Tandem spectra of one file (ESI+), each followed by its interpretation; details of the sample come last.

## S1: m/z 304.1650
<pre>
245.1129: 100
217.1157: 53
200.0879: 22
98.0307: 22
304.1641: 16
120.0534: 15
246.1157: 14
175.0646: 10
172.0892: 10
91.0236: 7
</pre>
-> Reads as magnesium adduct ion (MgC14H29O3Cl+). Elutes at 1.3 min.

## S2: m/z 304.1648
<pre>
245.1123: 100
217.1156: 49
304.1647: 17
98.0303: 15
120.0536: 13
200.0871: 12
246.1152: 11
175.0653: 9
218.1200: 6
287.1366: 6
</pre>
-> Reads as magnesium adduct ion (MgC14H29O3Cl+). Elutes at 1.4 min.

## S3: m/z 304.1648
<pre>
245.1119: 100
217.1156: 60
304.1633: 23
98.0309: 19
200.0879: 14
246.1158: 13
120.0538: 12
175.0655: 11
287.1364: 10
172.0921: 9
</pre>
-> Reads as magnesium adduct ion (MgC14H29O3Cl+). Elutes at 1.4 min.

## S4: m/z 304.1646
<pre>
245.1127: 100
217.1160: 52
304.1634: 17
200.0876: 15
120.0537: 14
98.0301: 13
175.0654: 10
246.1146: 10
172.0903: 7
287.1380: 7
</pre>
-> Reads as magnesium adduct ion (MgC14H29O3Cl+). Elutes at 1.4 min.

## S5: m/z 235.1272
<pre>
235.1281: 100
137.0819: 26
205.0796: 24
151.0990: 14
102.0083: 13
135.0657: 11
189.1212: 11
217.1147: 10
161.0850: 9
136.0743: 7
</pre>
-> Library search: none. Formula: undetermined. Losses from the precursor: CH2O2 to 189.1212. Elutes at 1.5 min.

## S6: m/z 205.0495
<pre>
146.0358: 100 (C9H6O2+•)
118.0375: 89
143.0483: 34 (C10H7O+ loss of CH2O3)
144.0568: 33 (C10H8O+•)
132.0553: 27
142.0405: 17 (C10H6O+•)
159.0716: 14
170.0388: 12
188.0518: 12
115.0277: 11
</pre>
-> Ion formula probably C11H9O4+. Elutes at 1.5 min.

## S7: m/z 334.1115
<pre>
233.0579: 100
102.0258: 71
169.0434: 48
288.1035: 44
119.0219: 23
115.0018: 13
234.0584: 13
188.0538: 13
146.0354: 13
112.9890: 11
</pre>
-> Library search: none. Formula: undetermined. Losses from the precursor: C6H10O4 to 188.0538. Fragments with one fitting formula: 115.0018 C4H3O4+. Elutes at 1.7 min.

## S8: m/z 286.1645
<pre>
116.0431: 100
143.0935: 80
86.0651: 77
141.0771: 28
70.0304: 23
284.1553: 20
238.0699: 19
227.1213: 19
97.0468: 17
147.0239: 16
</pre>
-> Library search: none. Formula: undetermined. Fragments with one fitting formula: 141.0771 C5H9N4O+. Elutes at 2.2 min.

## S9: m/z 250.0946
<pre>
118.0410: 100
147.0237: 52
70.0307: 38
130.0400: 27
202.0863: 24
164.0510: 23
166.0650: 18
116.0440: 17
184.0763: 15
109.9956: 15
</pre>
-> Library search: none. Formula: undetermined. Losses from the precursor: C6H12O6 to 70.0307. Elutes at 2.5 min.

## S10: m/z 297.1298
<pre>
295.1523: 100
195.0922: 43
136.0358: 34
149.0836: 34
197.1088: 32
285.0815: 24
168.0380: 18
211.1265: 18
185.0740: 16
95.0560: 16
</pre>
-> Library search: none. Formula: undetermined. Elutes at 2.5 min.

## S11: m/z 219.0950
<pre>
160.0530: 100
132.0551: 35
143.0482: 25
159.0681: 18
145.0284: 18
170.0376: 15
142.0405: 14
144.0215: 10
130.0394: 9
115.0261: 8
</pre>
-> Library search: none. Formula: undetermined. Elutes at 2.6 min.

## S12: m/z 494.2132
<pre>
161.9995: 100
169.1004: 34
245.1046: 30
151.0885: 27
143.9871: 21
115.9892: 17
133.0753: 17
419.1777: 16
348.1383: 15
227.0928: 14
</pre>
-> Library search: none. Formula: undetermined. Fragments with one fitting formula: 169.1004 C13H13+, 133.0753 C8H9N2+. Elutes at 2.8 min.

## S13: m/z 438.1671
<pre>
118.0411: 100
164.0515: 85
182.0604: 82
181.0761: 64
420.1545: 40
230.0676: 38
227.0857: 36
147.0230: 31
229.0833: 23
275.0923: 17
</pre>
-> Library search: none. Tentative formulas, best first: C20H25FN3O7+ 0.16. Losses from the precursor: H2O to 420.1545. Elutes at 2.8 min.

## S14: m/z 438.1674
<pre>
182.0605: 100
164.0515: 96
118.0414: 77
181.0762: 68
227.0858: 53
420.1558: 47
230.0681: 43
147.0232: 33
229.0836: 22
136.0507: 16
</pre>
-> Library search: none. Tentative formulas, best first: C20H25FN3O7+ 0.16. Losses from the precursor: H2O to 420.1558. Elutes at 2.8 min.

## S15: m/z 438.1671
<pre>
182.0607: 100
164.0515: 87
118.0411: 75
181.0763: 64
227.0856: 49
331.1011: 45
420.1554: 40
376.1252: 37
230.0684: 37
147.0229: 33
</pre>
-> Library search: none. Tentative formulas, best first: C21H26F2N3O3S+ 0.16. Losses from the precursor: H2O to 420.1554. Elutes at 2.9 min.

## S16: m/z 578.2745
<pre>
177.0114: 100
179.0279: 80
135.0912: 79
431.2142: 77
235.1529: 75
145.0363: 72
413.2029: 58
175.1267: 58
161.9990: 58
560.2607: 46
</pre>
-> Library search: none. Tentative formulas, best first: C25H44N3O10S+ 0.19. Losses from the precursor: H2O to 560.2607. Fragments with one fitting formula: 135.0912 C8H11N2+. Elutes at 3.0 min.

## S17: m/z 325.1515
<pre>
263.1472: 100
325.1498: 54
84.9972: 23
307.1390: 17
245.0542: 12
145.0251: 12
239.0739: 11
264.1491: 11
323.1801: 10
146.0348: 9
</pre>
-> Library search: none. Tentative formulas, best first: C14H21N4O5+ 0.17. Losses from the precursor: H2O to 307.1390. Elutes at 3.1 min.

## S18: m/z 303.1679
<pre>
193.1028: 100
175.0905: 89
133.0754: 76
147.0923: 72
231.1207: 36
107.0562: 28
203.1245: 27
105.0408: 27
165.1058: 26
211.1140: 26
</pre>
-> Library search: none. Formula: undetermined. Fragments with one fitting formula: 133.0754 C8H9N2+. Elutes at 3.1 min.

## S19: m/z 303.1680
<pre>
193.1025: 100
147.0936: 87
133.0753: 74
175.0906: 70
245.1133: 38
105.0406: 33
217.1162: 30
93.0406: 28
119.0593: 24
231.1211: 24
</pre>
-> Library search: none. Formula: undetermined. Fragments with one fitting formula: 133.0753 C8H9N2+. Elutes at 3.2 min.

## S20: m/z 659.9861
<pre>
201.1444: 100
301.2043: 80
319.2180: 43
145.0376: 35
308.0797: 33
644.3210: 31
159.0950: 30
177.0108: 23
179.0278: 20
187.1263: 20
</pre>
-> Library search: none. Formula: undetermined. Elutes at 3.2 min.

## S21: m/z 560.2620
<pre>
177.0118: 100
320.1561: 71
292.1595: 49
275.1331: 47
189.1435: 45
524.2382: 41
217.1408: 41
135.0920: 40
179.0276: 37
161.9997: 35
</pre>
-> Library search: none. Formula: undetermined. Losses from the precursor: 2 H2O to 524.2382. Fragments with one fitting formula: 135.0920 C8H11N2+. Elutes at 3.3 min.

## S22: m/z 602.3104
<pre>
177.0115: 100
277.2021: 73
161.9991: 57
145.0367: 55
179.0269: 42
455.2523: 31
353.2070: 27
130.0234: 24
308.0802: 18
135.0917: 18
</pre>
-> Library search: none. Formula: undetermined. Fragments with one fitting formula: 135.0917 C8H11N2+. Elutes at 3.8 min.

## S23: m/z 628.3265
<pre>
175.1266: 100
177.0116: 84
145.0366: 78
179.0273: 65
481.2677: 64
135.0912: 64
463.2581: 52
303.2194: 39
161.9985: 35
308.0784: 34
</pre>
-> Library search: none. Tentative formulas, best first: C30H50N3O9S+ 0.13. Fragments with one fitting formula: 135.0912 C8H11N2+. Elutes at 3.9 min.

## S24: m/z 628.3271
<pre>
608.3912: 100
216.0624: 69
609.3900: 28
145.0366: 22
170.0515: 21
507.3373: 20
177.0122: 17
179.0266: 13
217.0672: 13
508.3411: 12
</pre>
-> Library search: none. Formula: undetermined. Elutes at 3.9 min.

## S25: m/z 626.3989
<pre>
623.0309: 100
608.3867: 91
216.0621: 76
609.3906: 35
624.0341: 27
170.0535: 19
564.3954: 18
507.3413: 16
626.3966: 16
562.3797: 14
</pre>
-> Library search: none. Formula: undetermined. Losses from the precursor: H2O to 608.3867, CH2O2 + H2O to 562.3797. Elutes at 4.1 min.

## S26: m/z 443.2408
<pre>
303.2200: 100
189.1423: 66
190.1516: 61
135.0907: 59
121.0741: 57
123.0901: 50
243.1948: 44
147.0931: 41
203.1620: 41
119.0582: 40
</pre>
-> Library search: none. Formula: undetermined. Elutes at 4.1 min.

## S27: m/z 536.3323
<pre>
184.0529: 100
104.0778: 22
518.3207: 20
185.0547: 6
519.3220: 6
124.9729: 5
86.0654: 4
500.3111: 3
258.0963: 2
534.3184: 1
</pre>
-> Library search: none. Tentative formulas, best first: C28H46N3O7+ 0.18. Losses from the precursor: H2O to 518.3207. Elutes at 4.2 min.

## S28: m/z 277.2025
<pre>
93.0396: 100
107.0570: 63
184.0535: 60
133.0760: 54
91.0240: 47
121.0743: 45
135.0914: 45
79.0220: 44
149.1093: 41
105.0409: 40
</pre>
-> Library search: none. Formula: undetermined. Fragments with one fitting formula: 135.0914 C8H11N2+, 133.0760 C8H9N2+. Elutes at 4.8 min.

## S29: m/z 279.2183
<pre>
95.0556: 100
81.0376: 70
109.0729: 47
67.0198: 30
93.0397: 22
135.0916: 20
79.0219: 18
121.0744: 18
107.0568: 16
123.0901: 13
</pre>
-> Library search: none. Formula: undetermined. Fragments with one fitting formula: 135.0916 C8H11N2+. Elutes at 5.0 min.

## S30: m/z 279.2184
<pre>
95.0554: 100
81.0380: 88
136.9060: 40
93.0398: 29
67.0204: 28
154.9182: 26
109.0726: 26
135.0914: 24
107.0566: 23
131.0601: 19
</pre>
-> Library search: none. Formula: undetermined. Fragments with one fitting formula: 135.0914 C8H11N2+. Elutes at 5.1 min.

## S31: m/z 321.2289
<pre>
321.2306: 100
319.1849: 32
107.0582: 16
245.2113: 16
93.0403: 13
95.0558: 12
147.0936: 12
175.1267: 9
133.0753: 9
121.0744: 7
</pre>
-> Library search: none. Formula: undetermined. Fragments with one fitting formula: 133.0753 C8H9N2+. Elutes at 5.3 min.

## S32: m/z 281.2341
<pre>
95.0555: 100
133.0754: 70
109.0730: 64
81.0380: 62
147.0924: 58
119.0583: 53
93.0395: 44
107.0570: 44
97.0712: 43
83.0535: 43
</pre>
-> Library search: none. Formula: undetermined. Elutes at 5.3 min.

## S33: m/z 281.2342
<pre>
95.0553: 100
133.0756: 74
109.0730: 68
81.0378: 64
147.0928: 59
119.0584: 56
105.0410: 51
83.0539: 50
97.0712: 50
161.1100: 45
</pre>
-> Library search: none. Formula: undetermined. Elutes at 6.0 min.

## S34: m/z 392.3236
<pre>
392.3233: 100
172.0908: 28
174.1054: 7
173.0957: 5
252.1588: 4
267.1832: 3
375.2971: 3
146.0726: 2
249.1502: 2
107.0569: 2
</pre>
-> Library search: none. Formula: undetermined. Elutes at 6.1 min.

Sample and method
Organism or sample type: Amanita pachycolea
Mass spectrometer: impact HD
Extract: methanol
Setting: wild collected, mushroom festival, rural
Material: mushroom fruiting body tissue
Project: Mount Pisgah Mushrooms 2019 Samples
Tags: Mushrooms, Mount Pisgah
